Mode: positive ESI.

{"id": "S1", "precursor_mz": 675.5557, "data": {"357.2800": [100, "C24H37O2+"], "358.2835": 29, "339.2692": [15, "C24H35O+"], "265.2531": [9, "C18H33O+"], "283.2643": [8, "C18H35O2+"], "215.1806": [7, "C16H23+"], "261.1864": [7, "C17H25O2+"], "247.1717": 7, "536.5422": 7, "311.2742": [6, "C23H35+"], "149.1328": [6, "C11H17+"], "221.1531": [6, "C14H21O2+"], "275.2028": [5, "C18H27O2+"], "135.1177": [5, "C10H15+"], "321.2586": [5, "C24H33+"], "247.2426": [5, "C18H31+"], "163.1493": [5, "C12H19+"], "340.2716": 5, "195.1389": [4, "C12H19O2+"], "201.1649": 4, "359.2867": 4, "121.1021": 4, "175.1500": 4, "161.1335": 3, "229.1966": 3, "249.1832": 3, "243.2128": 3, "109.1025": 3, "147.1186": 3, "207.1388": 3, "193.1230": 3, "235.1709": 2, "181.1225": 2, "229.1600": 2, "203.1809": 2, "95.0861": 2}}
Assignment: Ion C42H75O6+, likely [M+H]+ of C42H74O6; structure open. Elutes at 9.6 min.
Possible structures for C42H74O6 [M+H]+ (probability): 8% CCCCCCC(O)CCCCCCCCCCC(=O)OC1CCC2(C)C(CCC3C2CC(O)C2(C)C(C(C)CCC(=O)O)CCC32)C1 (in silico) | 6% CCCCCCC(O)CCCCCCCCCCC(=O)OC1CCC2(C)C(C1)CC(O)C1C2CCC2(C)C(C(C)CCC(=O)O)CCC12 (in silico) | 86% other

{"id": "S2", "precursor_mz": 537.5332, "data": {"282.2795": [100, "C18H36NO+"], "283.2839": 19, "299.3054": [17, "C18H39N2O+"], "281.2960": [17, "C18H37N2+"], "300.3092": 7, "537.5340": [4, "precursor"], "216.9225": 2, "310.3117": 2}}
Assignment: [M+H]+ of C34H68N2O2; a weak lead is N-[2-(hexadecanoylamino)ethyl]hexadecanamide, CCCCCCCCCCCCCCCC(=O)NCCNC(=O)CCCCCCCCCCCCCCC or something close to it. Elutes at 11.3 min.
Possible structures for C34H68N2O2 [M+H]+ (probability): 68% N-[2-(hexadecanoylamino)ethyl]hexadecanamide, CCCCCCCCCCCCCCCC(=O)NCCNC(=O)CCCCCCCCCCCCCCC | 32% other

{"id": "S3", "precursor_mz": 673.5422, "data": {"357.2785": [100, "C24H37O2+"], "536.5410": 46, "358.2818": 36, "355.2636": [27, "C24H35O2+"], "537.5520": 12, "356.2707": [11, "C24H36O2+•"], "311.2797": 10, "670.4312": 9, "340.2721": 9, "245.1548": [9, "C16H21O2+"], "275.2017": [9, "C18H27O2+"], "161.1327": [9, "C12H17+"], "339.2678": [9, "C24H35O+"], "284.8084": 8, "671.4196": 8, "149.1324": [8, "C11H17+"], "261.1864": [7, "C17H25O2+"], "310.2634": 7, "185.8918": 6, "147.1168": [6, "C11H15+"], "446.7122": 6, "281.2472": [6, "C18H33O2+"], "123.1182": 6, "148.1227": 6, "359.2906": 5, "263.2433": 5, "81.0706": [5, "C6H9+"], "140.1148": 5, "135.1178": [5, "C10H15+"], "207.1386": [5, "C13H19O2+"], "641.4240": 5, "109.1008": [5, "C8H13+"], "184.8889": 5}}
Assignment: [M+H]+ of C42H72O6; probably CCCCCCCCC=CCCCCCCCC(=O)OC1CCC2(C)C(C1)CC(O)C1C2CC(O)C2(C)C(C(C)CCC(=O)O)CCC12 or a near isomer. Elutes at 9.3 min.

{"id": "S4", "precursor_mz": 565.5673, "data": {"310.3108": [100, "C20H40NO+"], "282.2805": [98, "C18H36NO+"], "327.3382": [26, "C20H43N2O+"], "311.3154": 25, "283.2836": 22, "299.3074": [22, "C18H39N2O+"], "281.2963": [18, "C18H37N2+"], "309.3275": [14, "C20H41N2+"], "565.5677": [10, "precursor"], "328.3416": 6, "300.3122": 6, "312.3178": 3, "242.8470": 3}}
Assignment: [M+H]+ of C36H72N2O2; probably N-[2-(hexadecanoylamino)ethyl]octadecanamide, CCCCCCCCCCCCCCCCCC(=O)NCCNC(=O)CCCCCCCCCCCCCCC or a near isomer. Elutes at 9.4 min.
Possible structures for C36H72N2O2 [M+H]+ (probability): 73% N-[2-(hexadecanoylamino)ethyl]octadecanamide, CCCCCCCCCCCCCCCCCC(=O)NCCNC(=O)CCCCCCCCCCCCCCC | 27% other

{"id": "S5", "precursor_mz": 675.5566, "data": {"357.2783": [100, "C24H37O2+"], "536.5412": 99, "537.5457": 44, "358.2830": 31, "281.2492": [28, "C18H33O2+"], "299.2600": [27, "C18H35O3+"], "135.1175": [18, "C10H15+"], "189.1663": 13, "245.2283": [12, "C18H29+"], "339.2646": 12, "247.1683": 11, "311.2719": 11, "147.1168": [11, "C11H15+"], "163.1488": [11, "C12H19+"], "261.1844": [10, "C17H25O2+"], "201.1638": [10, "C15H21+"], "229.1967": [9, "C17H25+"], "300.2640": 9, "215.1802": [9, "C16H23+"], "149.1313": 9, "282.2484": 9, "243.1802": 8, "275.2033": 7, "161.1334": [7, "C12H17+"], "164.1569": 7, "321.2554": 6, "263.2344": 6, "175.1510": 6, "265.2504": 6, "162.1336": 6, "538.5466": 6, "195.1414": 6, "312.2793": 5, "107.0817": 5, "216.9256": 5, "184.8921": 5}}
Assignment: Ion C42H75O6+, likely [M+H]+ of C42H74O6; structure open. Class: Steroids and steroid derivatives. A better scan would help confirm this. Elutes at 9.7 min.
Possible structures for C42H74O6 [M+H]+ (probability): 7% CCCCCCC(O)CCCCCCCCCCC(=O)OC1CCC2(C)C(CCC3C2CC(O)C2(C)C(C(C)CCC(=O)O)CCC32)C1 (in silico) | 5% CCCCCCC(O)CCCCCCCCCCC(=O)OC1CCC2(C)C(C1)CC(O)C1C2CCC2(C)C(C(C)CCC(=O)O)CCC12 (in silico) | 88% other

{"id": "S6", "precursor_mz": 565.5681, "data": {"282.2807": [100, "C18H36NO+"], "310.3116": [89, "C20H40NO+"], "327.3363": [29, "C20H43N2O+"], "311.3157": 22, "309.3270": [21, "C20H41N2+"], "299.3061": [20, "C18H39N2O+"], "281.2976": 14, "283.2849": 10, "565.5727": [8, "precursor"], "300.3081": 6, "328.3407": 5, "242.8464": 5, "80.9486": 4, "563.4136": 3, "282.2335": 3}}
Assignment: [M+H]+ of C36H72N2O2; probably N-[2-(hexadecanoylamino)ethyl]octadecanamide, CCCCCCCCCCCCCCCCCC(=O)NCCNC(=O)CCCCCCCCCCCCCCC or a near isomer. Elutes at 9.4 min.
Possible structures for C36H72N2O2 [M+H]+ (probability): 73% N-[2-(hexadecanoylamino)ethyl]octadecanamide, CCCCCCCCCCCCCCCCCC(=O)NCCNC(=O)CCCCCCCCCCCCCCC | 27% other

{"id": "S7", "precursor_mz": 673.5416, "data": {"357.2799": [100, "C24H37O2+"], "536.5395": 38, "358.2803": 21, "537.5410": 13, "355.2622": [10, "C24H35O2+"], "175.1487": [9, "C13H19+"], "321.2617": 9, "311.2769": 9, "339.2700": [8, "C24H35O+"], "670.4154": 8, "215.1783": 7, "184.8879": 7, "163.1482": [6, "C12H19+"], "263.2340": 6, "243.2125": [6, "C18H27+"], "119.0860": [5, "C9H11+"], "201.1613": 5, "123.1154": 4, "107.0864": [4, "C8H11+"], "359.2937": [4, "C24H39O2+"], "203.1826": 4, "161.1323": [4, "C12H17+"], "235.1796": 4}}
Assignment: [M+H]+ of C42H72O6; probably CCCCCCCCC=CCCCCCCCC(=O)OC1CCC2(C)C(C1)CC(O)C1C2CC(O)C2(C)C(C(C)CCC(=O)O)CCC12 or a near isomer. Elutes at 9.3 min.

{"id": "S8", "precursor_mz": 565.5688, "data": {"282.2792": [100, "C18H36NO+"], "310.3127": [86, "C20H40NO+"], "327.3351": 17, "299.3046": [17, "C18H39N2O+"], "311.3129": 17, "565.5657": [16, "precursor"], "283.2872": 15, "309.3234": 11, "427.3116": 8, "328.3406": 7, "184.8913": 7, "281.2986": 6, "256.2609": 5, "300.3098": 5}}
Assignment: [M+H]+ of C36H72N2O2; probably N-[2-(hexadecanoylamino)ethyl]octadecanamide, CCCCCCCCCCCCCCCCCC(=O)NCCNC(=O)CCCCCCCCCCCCCCC or a near isomer. Class: Fatty Acyls. Elutes at 9.3 min.
Possible structures for C36H72N2O2 [M+H]+ (probability): 73% N-[2-(hexadecanoylamino)ethyl]octadecanamide, CCCCCCCCCCCCCCCCCC(=O)NCCNC(=O)CCCCCCCCCCCCCCC | 27% other

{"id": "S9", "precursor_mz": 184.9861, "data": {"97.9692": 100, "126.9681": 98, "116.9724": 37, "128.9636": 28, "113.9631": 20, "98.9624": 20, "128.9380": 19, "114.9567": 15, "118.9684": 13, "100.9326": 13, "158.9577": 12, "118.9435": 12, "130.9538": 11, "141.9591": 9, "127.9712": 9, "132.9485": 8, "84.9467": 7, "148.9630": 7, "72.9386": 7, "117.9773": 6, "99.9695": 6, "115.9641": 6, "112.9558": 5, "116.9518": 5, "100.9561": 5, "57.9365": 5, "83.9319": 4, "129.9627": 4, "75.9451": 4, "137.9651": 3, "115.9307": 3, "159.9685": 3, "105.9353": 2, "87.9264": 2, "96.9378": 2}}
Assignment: Reads as inorganic or metal-containing ion. Elutes at 12.3 min.

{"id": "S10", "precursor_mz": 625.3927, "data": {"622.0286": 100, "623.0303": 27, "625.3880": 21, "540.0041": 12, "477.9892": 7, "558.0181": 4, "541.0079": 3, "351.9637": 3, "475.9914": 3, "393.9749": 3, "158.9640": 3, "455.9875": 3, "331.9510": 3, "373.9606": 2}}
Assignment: Tentative composition C32H58NaO10+. This ion alone may not settle the call. Much of the strong signal is not assigned to this ion. Elutes at 11.8 min.

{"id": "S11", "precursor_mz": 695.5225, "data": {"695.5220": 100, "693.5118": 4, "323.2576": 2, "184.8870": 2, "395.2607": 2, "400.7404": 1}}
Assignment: Tentative composition C42H72NaO6+. A better scan would help confirm this. Elutes at 9.4 min.

{"id": "S12", "precursor_mz": 537.5359, "data": {"282.2803": [100, "C18H36NO+"], "283.2828": 23, "299.3069": [21, "C18H39N2O+"], "281.2958": [16, "C18H37N2+"], "300.3096": 5, "537.5379": [3, "precursor"]}}
Assignment: [M+H]+ of C34H68N2O2; a weak lead is N-[2-(hexadecanoylamino)ethyl]hexadecanamide, CCCCCCCCCCCCCCCC(=O)NCCNC(=O)CCCCCCCCCCCCCCC or something close to it. Class: Fatty Acyls. Elutes at 11.3 min.
Possible structures for C34H68N2O2 [M+H]+ (probability): 68% N-[2-(hexadecanoylamino)ethyl]hexadecanamide, CCCCCCCCCCCCCCCC(=O)NCCNC(=O)CCCCCCCCCCCCCCC | 32% other

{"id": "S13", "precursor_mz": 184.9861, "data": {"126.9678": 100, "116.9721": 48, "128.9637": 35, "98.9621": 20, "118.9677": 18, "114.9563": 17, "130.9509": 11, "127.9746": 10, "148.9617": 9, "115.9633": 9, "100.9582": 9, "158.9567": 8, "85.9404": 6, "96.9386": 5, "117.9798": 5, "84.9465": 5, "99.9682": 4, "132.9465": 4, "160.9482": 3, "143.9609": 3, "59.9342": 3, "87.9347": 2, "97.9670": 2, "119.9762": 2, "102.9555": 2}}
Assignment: Reads as inorganic or metal-containing ion. Elutes at 12.2 min.

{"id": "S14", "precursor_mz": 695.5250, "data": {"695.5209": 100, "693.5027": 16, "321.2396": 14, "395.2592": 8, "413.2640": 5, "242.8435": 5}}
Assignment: Tentative composition C42H72NaO6+. Elutes at 9.3 min.

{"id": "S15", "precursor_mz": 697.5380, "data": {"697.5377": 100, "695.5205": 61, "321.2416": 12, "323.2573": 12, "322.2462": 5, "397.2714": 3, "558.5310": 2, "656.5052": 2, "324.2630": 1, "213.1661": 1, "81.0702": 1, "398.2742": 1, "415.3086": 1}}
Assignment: Tentative composition C42H74NaO6+. Elutes at 9.6 min.

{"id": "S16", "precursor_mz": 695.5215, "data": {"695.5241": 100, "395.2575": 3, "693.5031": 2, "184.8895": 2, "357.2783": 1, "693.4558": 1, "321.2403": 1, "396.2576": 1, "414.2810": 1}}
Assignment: Tentative composition C42H72NaO6+. A better scan would help confirm this. Elutes at 9.3 min.

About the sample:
Organism: Homo sapiens
Acquired on: maXis
Preparation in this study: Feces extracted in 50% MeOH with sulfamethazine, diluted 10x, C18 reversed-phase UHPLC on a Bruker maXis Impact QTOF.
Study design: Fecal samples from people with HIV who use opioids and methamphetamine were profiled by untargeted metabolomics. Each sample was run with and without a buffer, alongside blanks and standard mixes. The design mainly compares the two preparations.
Sample: extract: 50% methanol; material: feces; treatment: with buffer; clinical group: HIV infection with opioid and methamphetamine addiction; method: C18 RP-UHPLC, Bruker maXis Impact
Title: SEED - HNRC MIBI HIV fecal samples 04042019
Tags: CMI, SEED, HIV, fecal, Human
